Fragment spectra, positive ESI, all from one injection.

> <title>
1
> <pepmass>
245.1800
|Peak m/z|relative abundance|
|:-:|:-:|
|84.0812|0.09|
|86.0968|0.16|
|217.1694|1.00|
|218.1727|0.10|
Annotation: By mass alone: 86.0968 C5H12N+, 84.0812 C5H10N+. Possible markers: 86.0968 (leucine or isoleucine immonium). RT = 3.1 min

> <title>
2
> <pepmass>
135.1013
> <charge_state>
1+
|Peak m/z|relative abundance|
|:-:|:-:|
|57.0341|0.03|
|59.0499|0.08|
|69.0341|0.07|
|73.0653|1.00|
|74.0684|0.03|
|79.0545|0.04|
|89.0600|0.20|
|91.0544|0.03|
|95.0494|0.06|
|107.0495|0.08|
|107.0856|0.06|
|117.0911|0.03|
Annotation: Likely 2-(2-Ethoxyethoxy)ethanol, CCOCCOCCO (C6H14O3, [M+H]+). Likely class: Organooxygen compounds. Confidence 0.79. RT = 3.1 min.
Possible structures for C6H14O3 [M+H]+ (probability): 2-(2-Ethoxyethoxy)ethanol, CCOCCOCCO, p=79%; none of these, p=21%
Fragment ions: 89.0600: C4H9O2+ (loss of C2H6O); 73.0653: C4H9O+ (*CCOCC); 69.0341: C4H5O+ (loss of C2H10O2); 59.0499: C3H7O+ (loss of C3H8O2)

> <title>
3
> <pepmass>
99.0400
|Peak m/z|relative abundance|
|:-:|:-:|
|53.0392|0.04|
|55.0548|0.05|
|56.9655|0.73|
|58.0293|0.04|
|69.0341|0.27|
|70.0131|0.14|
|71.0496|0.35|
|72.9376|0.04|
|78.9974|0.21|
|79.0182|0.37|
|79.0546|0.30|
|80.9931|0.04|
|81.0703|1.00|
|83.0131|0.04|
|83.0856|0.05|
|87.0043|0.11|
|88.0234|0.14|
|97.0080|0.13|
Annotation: No confident match or formula. RT = 3.2 min

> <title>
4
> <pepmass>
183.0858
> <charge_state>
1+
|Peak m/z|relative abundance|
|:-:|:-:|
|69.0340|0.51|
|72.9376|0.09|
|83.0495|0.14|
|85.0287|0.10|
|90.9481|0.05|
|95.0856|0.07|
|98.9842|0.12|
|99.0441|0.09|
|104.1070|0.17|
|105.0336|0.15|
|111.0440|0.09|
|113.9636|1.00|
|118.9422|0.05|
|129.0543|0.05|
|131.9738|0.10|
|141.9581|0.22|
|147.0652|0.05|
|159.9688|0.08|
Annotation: Ion formula C6H15O6+; adduct and structure open. Much of the strong signal is not assigned to this ion. RT = 3.2 min

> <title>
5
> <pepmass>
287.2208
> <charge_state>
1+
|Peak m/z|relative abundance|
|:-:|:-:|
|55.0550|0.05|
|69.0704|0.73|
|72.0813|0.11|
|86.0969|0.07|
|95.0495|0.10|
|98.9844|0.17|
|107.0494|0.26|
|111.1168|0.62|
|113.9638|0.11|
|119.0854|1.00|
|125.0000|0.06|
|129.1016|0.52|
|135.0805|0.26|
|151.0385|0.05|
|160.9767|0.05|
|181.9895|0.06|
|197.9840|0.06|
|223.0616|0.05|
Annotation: By mass alone: 111.1168 C8H15+, 86.0969 C5H12N+, 72.0813 C4H10N+, 69.0704 C5H9+. RT = 3.2 min

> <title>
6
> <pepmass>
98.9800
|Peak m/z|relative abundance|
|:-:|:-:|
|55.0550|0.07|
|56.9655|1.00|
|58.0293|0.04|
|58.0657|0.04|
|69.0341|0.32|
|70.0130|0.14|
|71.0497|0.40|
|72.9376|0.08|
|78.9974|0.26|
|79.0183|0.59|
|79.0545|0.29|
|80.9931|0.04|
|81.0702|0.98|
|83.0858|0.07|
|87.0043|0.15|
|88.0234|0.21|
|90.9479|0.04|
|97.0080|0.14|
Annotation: Unassigned. RT = 3.2 min

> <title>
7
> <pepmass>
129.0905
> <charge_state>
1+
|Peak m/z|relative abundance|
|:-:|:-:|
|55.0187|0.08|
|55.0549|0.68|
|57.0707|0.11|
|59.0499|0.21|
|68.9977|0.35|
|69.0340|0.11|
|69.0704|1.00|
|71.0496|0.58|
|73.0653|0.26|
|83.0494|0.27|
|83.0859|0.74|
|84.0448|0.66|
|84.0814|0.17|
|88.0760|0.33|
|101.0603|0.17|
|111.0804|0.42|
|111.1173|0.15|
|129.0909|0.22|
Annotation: Losses from the precursor: H2O to 111.0804, CH2O2 to 83.0859, C2H6O to 83.0494, C2H4O2 to 69.0704. By mass alone: 111.0804 C7H11O+, 101.0603 C5H9O2+, 88.0760 C4H10NO+, 84.0448 C4H6NO+, 83.0859 C6H11+, 83.0494 C5H7O+, 73.0653 C4H9O+, 71.0496 C4H7O+, 69.0704 C5H9+, 69.0340 C4H5O+. Possible markers: 84.0448 (glutamate or glutamine fragment). RT = 3.2 min

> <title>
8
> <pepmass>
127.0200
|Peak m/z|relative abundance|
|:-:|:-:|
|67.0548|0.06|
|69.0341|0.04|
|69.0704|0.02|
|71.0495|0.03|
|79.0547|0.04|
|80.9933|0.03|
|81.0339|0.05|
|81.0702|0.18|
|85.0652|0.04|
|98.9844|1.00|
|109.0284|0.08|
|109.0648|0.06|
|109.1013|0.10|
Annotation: By mass alone: 67.0548 C5H7+. RT = 3.2 min

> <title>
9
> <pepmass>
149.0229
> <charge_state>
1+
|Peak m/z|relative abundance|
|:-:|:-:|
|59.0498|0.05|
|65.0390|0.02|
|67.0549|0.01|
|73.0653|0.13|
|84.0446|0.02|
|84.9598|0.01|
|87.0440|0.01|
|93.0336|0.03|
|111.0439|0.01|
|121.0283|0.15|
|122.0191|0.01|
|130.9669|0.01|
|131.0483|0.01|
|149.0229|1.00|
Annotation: Ion formula C8H5O3+; adduct and structure open. RT = 3.2 min

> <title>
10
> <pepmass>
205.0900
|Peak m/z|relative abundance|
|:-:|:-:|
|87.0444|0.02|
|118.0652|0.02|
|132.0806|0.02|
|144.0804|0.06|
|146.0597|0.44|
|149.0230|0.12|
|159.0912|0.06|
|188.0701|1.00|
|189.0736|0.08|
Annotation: By mass alone: 144.0804 C10H10N+. RT = 3.3 min

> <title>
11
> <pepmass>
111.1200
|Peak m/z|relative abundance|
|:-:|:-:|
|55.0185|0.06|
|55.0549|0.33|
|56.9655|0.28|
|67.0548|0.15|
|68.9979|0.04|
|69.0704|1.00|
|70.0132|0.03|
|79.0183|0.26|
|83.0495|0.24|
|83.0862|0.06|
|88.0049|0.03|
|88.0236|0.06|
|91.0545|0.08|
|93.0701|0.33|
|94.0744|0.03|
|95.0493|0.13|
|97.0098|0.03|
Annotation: Not annotated. RT = 3.3 min

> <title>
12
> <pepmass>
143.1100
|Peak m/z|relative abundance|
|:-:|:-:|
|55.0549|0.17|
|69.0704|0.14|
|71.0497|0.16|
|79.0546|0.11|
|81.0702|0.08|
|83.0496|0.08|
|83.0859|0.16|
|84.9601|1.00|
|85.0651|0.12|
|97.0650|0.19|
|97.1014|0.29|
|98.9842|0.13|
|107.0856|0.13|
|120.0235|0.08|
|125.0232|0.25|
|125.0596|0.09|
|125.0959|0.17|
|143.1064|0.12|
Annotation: Not annotated. RT = 3.3 min

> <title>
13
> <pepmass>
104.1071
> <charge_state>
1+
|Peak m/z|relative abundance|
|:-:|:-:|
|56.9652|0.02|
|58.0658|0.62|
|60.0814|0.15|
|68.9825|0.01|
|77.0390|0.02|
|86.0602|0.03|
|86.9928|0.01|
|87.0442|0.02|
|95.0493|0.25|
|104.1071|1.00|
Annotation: Likely Choline, C[N+](C)(C)CCO (C5H14NO, [M]+). Likely class: Organonitrogen compounds. Confidence 0.72. RT = 3.3 min.
Possible structures for C5H14NO [M]+ (probability): Choline, C[N+](C)(C)CCO, p=72%; none of these, p=28%
Fragment ions: 104.1071: C5H14NO+ (precursor); 60.0814: C3H10N+ protonated trimethylamine; 58.0658: C3H8N+ dimethyliminium

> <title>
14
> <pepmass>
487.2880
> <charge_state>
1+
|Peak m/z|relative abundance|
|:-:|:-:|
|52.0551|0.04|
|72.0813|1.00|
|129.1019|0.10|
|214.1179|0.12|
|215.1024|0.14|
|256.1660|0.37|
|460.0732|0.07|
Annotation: Best ion formula, uncertain: C21H39N6O7+. Confidence 0.65. RT = 3.3 min.
Fragment ions: 256.1660: C12H22N3O3+; 215.1024: C9H15N2O4+; 214.1179: C9H16N3O3+; 129.1019: C6H13N2O+; 72.0813: C4H10N+

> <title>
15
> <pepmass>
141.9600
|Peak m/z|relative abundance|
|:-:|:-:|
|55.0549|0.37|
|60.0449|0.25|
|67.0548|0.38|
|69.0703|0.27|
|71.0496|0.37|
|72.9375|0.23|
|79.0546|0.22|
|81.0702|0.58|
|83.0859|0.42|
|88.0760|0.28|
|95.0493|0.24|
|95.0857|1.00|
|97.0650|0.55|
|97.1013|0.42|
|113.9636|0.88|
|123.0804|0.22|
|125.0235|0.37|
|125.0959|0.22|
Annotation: Unassigned. RT = 3.3 min

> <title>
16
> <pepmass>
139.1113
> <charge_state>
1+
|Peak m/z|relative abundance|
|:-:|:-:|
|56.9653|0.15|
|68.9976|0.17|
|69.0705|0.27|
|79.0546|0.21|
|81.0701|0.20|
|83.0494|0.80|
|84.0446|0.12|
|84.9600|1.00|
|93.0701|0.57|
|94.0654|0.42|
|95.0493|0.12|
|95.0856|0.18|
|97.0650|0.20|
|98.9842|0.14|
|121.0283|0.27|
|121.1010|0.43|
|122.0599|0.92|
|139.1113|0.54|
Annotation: Ion formula C9H15O+; adduct and structure open. RT = 3.3 min

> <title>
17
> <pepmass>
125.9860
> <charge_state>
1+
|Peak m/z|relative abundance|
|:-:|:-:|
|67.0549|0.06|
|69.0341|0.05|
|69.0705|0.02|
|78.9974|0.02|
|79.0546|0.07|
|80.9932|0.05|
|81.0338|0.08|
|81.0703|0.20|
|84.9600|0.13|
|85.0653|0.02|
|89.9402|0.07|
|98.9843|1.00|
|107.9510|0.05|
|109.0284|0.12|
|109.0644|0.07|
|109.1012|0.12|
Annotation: No confident match or formula. RT = 3.3 min

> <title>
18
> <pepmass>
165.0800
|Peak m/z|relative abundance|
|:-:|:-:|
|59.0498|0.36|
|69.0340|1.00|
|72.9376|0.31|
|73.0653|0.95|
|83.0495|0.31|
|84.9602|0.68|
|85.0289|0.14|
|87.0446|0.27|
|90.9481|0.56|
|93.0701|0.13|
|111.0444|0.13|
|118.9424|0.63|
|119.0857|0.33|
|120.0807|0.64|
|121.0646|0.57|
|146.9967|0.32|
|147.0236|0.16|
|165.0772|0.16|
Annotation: By mass alone: 121.0646 C8H9O+, 120.0807 C8H10N+, 119.0857 C9H11+, 111.0444 C6H7O2+, 93.0701 C7H9+, 73.0653 C4H9O+, 59.0498 C3H7O+. Possible markers: 120.0807 (phenylalanine immonium). RT = 3.3 min

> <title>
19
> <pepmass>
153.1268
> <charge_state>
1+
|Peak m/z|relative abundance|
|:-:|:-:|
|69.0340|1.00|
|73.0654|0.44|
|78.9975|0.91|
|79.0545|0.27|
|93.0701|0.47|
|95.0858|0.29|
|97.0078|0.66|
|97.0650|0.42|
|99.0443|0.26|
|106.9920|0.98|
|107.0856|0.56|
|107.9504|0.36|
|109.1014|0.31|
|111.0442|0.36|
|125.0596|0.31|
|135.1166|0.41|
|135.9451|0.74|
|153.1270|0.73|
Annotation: C10H17O+; most likely C10H16O as [M+H]+. No structure assigned. RT = 3.3 min

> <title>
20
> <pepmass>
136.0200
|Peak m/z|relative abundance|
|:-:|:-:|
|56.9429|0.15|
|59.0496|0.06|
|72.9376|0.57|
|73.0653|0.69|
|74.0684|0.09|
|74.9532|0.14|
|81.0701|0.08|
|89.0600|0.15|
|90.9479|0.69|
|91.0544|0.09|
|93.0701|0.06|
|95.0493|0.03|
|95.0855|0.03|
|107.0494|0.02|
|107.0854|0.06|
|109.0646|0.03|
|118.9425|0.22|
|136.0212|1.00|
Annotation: By mass alone: 59.0496 C3H7O+. RT = 3.4 min

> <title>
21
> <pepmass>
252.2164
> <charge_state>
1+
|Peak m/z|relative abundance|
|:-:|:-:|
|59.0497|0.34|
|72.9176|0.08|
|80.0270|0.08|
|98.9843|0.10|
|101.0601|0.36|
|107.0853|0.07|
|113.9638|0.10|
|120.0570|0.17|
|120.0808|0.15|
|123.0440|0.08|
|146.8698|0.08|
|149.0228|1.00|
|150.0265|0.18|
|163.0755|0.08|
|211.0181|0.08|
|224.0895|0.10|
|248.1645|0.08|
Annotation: Unassigned. RT = 3.4 min

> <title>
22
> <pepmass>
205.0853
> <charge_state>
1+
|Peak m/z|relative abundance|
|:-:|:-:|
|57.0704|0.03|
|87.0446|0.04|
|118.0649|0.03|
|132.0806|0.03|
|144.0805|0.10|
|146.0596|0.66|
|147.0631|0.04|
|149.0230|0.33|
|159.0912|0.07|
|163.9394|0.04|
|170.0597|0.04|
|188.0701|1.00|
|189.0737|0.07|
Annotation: Ion formula C12H13O3+; adduct and structure open. A better scan would help confirm this. Much of the strong signal is not assigned to this ion. RT = 3.4 min

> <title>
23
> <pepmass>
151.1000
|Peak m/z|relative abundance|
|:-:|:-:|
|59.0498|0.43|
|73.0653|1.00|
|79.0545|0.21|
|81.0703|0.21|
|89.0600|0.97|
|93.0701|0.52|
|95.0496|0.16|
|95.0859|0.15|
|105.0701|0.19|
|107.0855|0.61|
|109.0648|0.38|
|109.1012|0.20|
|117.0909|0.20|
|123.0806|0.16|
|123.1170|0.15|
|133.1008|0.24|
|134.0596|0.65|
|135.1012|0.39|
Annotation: By mass alone: 123.0806 C8H11O+, 109.1012 C8H13+, 109.0648 C7H9O+, 107.0855 C8H11+, 105.0701 C8H9+, 95.0859 C7H11+, 95.0496 C6H7O+, 93.0701 C7H9+, 81.0703 C6H9+, 79.0545 C6H7+. RT = 3.5 min

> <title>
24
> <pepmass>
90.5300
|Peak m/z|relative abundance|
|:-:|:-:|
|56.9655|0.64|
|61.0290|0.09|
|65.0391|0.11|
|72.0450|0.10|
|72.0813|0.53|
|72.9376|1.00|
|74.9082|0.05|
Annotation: Not annotated. RT = 3.5 min

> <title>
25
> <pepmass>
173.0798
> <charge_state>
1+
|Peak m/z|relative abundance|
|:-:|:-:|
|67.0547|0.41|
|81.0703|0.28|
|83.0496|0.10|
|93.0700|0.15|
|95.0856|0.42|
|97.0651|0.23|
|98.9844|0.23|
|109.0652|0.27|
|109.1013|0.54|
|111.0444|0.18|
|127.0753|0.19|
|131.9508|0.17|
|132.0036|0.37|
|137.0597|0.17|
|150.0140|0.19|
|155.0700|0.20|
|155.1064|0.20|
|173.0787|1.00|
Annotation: Losses from the precursor: H2O to 155.0700, 2 H2O to 137.0597, CH2O2 to 127.0753, CH2O2 + H2O to 109.0652. By mass alone: 155.0700 C8H11O3+, 127.0753 C7H11O2+, 111.0444 C6H7O2+, 109.0652 C7H9O+, 97.0651 C6H9O+, 95.0856 C7H11+, 93.0700 C7H9+, 83.0496 C5H7O+, 81.0703 C6H9+, 67.0547 C5H7+. RT = 3.5 min

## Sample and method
The study covers: Bacteria, Fungi
Instrument: Q Exactive Plus
Preparation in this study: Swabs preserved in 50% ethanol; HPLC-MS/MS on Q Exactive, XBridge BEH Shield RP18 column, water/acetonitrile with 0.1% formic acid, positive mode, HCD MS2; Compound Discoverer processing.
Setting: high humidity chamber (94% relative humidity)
Material: building material coupon swab
Title: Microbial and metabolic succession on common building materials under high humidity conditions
Tags: metabolomics, built environment
